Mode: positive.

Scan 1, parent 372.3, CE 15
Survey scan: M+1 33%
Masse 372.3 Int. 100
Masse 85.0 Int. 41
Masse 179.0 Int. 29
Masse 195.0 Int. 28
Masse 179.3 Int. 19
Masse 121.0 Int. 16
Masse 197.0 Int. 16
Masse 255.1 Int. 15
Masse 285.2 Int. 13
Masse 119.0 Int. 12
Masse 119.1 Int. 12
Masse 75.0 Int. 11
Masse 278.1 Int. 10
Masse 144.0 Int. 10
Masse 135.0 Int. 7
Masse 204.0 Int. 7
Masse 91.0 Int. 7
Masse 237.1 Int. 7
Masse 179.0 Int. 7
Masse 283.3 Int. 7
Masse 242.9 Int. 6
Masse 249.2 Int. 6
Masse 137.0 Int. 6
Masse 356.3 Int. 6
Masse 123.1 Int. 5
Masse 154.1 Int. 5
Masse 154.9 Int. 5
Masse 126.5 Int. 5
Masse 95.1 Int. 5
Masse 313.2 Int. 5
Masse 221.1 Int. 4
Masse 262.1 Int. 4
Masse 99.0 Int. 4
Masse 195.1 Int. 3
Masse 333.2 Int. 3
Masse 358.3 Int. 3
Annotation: Best ion formula, uncertain: C21H42NO4+. This spectrum alone may not be enough to confirm it. RT 11.6 min.

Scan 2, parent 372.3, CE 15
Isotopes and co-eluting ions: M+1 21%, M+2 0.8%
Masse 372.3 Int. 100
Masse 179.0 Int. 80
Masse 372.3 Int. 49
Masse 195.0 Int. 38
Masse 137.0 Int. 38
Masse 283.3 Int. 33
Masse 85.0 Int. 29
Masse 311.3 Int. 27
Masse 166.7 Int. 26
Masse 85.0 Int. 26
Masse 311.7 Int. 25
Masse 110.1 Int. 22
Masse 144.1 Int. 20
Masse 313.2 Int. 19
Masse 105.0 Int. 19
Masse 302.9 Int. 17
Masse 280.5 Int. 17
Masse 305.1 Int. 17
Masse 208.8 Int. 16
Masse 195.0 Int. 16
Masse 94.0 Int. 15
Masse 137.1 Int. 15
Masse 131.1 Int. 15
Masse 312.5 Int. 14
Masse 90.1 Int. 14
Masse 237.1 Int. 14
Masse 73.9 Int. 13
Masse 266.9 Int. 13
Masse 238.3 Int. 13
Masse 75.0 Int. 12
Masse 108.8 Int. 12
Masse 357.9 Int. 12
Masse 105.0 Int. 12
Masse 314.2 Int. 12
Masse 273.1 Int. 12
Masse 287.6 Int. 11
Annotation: Best ion formula, uncertain: C21H42NO4+. This spectrum alone may not be enough to confirm it. RT 11.6 min.

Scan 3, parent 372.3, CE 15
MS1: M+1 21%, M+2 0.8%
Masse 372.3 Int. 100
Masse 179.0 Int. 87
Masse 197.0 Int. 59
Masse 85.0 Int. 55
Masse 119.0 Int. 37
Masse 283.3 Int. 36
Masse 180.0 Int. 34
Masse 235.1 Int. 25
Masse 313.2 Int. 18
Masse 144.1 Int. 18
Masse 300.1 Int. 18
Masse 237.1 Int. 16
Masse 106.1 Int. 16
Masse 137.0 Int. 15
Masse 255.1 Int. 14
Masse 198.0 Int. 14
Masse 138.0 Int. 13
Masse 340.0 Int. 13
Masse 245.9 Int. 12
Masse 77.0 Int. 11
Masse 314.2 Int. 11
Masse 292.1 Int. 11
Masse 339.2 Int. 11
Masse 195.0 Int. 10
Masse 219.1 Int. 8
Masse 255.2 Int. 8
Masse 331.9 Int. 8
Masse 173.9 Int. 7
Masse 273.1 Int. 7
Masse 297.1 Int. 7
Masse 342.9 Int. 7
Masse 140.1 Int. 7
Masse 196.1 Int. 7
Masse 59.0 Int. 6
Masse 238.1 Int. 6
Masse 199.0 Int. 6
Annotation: Best ion formula, uncertain: C21H42NO4+. This spectrum alone may not be enough to confirm it. RT 11.7 min.

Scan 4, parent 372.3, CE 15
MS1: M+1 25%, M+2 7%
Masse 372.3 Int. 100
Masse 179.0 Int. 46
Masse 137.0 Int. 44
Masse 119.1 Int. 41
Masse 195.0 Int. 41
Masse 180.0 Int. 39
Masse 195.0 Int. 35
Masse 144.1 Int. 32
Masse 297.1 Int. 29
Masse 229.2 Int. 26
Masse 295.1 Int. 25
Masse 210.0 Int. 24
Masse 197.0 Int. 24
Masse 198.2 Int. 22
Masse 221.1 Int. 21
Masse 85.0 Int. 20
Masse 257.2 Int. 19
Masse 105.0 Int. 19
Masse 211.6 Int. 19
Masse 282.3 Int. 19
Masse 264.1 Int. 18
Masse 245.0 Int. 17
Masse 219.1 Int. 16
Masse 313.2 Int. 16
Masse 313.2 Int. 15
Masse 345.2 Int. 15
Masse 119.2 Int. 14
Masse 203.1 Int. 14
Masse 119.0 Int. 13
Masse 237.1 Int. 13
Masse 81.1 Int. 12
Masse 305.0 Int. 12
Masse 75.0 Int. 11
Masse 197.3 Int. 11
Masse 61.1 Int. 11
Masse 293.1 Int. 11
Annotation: Best ion formula, uncertain: C21H42NO4+. This spectrum alone may not be enough to confirm it. RT 11.7 min.

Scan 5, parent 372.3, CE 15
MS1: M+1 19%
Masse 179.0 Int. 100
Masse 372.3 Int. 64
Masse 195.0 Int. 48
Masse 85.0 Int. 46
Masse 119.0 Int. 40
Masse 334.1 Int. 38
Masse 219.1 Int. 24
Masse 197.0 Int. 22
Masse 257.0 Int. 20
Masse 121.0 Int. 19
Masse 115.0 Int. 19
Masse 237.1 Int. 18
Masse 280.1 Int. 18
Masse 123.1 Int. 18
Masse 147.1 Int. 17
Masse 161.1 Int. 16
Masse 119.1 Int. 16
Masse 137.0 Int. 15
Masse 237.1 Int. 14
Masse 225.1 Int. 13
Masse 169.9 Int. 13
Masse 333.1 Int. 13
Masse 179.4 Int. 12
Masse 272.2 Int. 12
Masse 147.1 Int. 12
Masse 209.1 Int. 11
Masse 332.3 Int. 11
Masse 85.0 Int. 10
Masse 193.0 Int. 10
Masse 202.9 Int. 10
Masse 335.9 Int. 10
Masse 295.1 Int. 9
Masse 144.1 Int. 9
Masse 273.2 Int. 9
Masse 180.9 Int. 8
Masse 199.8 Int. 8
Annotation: Best ion formula, uncertain: C21H42NO4+. This spectrum alone may not be enough to confirm it. RT 11.8 min.

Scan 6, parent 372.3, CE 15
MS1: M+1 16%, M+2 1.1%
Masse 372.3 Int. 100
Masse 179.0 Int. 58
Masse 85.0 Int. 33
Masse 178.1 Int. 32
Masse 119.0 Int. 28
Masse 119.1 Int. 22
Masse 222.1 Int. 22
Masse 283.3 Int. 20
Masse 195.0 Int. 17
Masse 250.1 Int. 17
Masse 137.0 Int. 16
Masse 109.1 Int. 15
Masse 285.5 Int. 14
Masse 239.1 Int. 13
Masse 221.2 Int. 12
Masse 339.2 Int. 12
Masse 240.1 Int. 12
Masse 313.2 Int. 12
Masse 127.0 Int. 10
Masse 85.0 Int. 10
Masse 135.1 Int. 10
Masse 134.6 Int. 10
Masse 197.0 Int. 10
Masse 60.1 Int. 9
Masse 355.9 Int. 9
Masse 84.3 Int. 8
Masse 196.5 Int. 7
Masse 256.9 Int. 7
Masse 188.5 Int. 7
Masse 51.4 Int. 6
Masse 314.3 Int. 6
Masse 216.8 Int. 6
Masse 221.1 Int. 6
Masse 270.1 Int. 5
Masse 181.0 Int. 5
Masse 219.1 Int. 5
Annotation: Best ion formula, uncertain: C21H42NO4+. This spectrum alone may not be enough to confirm it. RT 11.8 min.

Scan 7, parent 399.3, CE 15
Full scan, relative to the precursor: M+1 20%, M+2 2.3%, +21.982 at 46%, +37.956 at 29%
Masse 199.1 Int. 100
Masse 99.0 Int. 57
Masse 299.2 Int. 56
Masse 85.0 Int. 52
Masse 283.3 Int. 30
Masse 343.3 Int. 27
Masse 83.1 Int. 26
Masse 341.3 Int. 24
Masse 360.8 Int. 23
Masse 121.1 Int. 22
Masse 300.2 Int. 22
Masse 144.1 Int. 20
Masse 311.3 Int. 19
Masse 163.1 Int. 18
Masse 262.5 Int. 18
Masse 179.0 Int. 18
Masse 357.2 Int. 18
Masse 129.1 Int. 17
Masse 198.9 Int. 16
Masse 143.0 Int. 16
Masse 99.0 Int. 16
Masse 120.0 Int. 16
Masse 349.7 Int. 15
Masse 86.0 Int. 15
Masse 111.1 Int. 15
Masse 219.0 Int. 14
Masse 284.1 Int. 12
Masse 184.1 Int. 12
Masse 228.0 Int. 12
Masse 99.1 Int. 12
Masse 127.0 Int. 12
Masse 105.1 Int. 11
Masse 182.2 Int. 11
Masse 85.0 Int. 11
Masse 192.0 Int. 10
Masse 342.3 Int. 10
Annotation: Best ion formula, uncertain: C18H40O7P+. This scan alone may not settle the call. RT 12.0 min.

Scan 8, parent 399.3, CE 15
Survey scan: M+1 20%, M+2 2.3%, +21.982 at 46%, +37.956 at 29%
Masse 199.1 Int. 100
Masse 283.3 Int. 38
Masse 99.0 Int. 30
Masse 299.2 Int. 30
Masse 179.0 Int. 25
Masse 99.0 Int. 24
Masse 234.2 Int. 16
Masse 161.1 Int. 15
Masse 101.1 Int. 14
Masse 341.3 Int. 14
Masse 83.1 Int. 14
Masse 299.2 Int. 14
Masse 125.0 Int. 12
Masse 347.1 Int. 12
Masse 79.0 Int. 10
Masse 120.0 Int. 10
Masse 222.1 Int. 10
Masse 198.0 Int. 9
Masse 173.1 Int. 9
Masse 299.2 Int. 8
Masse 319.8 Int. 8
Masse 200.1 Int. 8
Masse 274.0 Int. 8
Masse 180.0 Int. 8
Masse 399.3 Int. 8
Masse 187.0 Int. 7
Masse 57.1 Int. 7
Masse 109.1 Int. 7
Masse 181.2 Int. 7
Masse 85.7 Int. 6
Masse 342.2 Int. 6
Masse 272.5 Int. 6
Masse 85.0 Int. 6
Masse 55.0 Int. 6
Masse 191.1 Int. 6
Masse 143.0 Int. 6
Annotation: Best ion formula, uncertain: C18H40O7P+. This scan alone may not settle the call. RT 12.0 min.

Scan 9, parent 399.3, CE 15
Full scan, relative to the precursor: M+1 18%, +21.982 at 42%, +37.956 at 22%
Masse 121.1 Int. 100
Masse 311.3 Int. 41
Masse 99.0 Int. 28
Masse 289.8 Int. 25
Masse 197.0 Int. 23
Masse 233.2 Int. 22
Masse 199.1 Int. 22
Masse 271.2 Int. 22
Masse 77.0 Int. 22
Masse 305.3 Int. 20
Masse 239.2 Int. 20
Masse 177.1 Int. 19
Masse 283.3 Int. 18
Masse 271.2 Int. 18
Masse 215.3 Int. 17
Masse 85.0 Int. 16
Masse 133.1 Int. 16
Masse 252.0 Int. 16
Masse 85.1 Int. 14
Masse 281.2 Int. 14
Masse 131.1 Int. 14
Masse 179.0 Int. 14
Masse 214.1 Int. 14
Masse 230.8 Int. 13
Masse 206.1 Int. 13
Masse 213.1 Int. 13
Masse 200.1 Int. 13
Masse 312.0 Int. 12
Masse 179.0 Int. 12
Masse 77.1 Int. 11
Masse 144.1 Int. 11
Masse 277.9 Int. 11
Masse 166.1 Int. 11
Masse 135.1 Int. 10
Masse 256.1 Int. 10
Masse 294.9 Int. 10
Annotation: Best ion formula, uncertain: C18H40O7P+. This scan alone may not settle the call. RT 12.0 min.

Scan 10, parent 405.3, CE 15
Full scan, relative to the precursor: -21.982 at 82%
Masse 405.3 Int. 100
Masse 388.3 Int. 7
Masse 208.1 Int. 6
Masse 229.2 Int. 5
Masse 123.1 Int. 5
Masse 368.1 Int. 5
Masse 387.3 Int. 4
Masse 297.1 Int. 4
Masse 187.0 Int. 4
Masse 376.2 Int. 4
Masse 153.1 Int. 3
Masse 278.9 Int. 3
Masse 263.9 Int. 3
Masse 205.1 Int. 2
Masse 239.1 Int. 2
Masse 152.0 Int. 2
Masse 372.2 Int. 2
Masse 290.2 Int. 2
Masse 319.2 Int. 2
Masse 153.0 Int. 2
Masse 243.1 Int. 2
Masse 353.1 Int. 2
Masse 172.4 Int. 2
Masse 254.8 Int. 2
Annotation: Best ion formula, uncertain: C24H37O5+. This spectrum alone may not be enough to confirm it. RT 12.1 min.

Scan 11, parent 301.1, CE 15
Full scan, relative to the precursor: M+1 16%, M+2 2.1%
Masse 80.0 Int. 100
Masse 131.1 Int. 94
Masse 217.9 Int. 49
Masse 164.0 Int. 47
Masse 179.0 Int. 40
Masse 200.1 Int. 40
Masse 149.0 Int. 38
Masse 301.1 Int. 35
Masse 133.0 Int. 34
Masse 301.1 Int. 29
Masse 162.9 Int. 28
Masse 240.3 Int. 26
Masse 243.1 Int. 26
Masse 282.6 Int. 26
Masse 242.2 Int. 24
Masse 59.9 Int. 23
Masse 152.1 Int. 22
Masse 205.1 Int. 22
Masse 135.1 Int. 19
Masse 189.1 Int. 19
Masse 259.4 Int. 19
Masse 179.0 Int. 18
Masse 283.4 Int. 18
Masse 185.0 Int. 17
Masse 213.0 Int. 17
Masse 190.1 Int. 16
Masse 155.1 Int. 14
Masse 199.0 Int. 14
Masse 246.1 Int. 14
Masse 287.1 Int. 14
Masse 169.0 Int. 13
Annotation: Best ion formula, uncertain: C16H22NaO4+. This spectrum alone may not be enough to confirm it. RT 12.2 min.

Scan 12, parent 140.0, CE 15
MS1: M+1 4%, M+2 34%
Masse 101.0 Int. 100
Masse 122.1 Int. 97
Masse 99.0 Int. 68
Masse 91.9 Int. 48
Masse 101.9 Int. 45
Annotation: Reads as inorganic or metal-containing ion. This scan alone may not settle the call. (p = 0.76). RT 12.2 min.

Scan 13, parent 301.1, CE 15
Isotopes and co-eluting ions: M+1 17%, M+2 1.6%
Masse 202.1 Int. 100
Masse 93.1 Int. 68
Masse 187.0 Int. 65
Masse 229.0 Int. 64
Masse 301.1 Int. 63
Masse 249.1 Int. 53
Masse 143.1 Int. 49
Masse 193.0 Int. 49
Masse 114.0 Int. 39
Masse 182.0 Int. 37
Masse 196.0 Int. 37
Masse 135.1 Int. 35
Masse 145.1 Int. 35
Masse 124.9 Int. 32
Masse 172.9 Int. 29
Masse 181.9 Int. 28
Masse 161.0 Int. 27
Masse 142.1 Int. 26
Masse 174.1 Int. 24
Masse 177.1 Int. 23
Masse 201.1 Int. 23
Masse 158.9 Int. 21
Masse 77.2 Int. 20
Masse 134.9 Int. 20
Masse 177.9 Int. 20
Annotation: Best ion formula, uncertain: C13H21N2O6+. This spectrum alone may not be enough to confirm it. RT 12.3 min.

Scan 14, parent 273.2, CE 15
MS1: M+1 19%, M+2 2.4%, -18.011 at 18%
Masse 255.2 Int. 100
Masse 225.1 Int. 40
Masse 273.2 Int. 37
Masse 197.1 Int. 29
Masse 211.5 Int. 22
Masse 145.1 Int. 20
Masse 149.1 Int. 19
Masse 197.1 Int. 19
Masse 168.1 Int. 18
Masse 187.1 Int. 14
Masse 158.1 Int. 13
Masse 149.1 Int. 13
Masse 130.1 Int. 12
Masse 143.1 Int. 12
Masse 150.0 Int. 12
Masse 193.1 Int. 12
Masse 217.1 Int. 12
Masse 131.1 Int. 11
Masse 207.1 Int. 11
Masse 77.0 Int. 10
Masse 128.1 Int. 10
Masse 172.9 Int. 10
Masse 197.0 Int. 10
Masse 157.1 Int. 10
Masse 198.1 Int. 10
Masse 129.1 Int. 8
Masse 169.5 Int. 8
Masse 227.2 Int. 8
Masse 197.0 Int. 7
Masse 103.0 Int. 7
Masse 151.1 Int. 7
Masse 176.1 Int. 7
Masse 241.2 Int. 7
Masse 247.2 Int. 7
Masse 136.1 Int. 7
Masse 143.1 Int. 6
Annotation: Best ion formula, uncertain: C18H25O2+. This scan alone may not settle the call. RT 12.3 min.

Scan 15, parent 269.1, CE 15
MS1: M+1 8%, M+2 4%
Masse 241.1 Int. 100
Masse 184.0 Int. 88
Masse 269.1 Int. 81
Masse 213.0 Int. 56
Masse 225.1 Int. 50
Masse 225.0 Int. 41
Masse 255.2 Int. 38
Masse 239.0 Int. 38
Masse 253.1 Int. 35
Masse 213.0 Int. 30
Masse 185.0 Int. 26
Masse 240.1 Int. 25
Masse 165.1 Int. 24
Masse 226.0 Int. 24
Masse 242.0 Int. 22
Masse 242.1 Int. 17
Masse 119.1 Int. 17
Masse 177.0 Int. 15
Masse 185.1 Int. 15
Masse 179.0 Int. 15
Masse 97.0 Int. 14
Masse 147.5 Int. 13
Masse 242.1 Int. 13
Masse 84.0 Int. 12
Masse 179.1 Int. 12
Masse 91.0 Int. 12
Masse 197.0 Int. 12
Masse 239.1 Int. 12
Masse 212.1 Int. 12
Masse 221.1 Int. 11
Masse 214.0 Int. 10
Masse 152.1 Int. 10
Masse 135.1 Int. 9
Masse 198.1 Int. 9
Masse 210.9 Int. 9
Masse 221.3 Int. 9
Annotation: Best ion formula, uncertain: C17H17OS+. This scan alone may not settle the call. RT 12.3 min.

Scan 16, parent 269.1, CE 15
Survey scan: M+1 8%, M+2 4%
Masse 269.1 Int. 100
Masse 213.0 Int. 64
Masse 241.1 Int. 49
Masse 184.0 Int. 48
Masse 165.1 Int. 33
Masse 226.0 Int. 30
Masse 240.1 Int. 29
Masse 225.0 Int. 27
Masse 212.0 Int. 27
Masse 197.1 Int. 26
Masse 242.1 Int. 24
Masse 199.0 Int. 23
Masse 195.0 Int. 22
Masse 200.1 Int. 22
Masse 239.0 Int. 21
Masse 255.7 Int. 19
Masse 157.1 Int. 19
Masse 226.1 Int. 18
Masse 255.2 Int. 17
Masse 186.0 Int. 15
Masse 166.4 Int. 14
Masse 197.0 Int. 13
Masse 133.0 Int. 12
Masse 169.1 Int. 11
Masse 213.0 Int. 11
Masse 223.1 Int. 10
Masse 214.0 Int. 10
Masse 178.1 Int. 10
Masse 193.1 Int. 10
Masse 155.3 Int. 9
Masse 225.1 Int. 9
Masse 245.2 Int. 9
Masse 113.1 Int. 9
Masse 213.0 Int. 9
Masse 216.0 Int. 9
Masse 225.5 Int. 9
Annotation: Best ion formula, uncertain: C17H17OS+. This scan alone may not settle the call. RT 12.3 min.

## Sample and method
Mass spectrometer: Waters SYNAPT G2-S
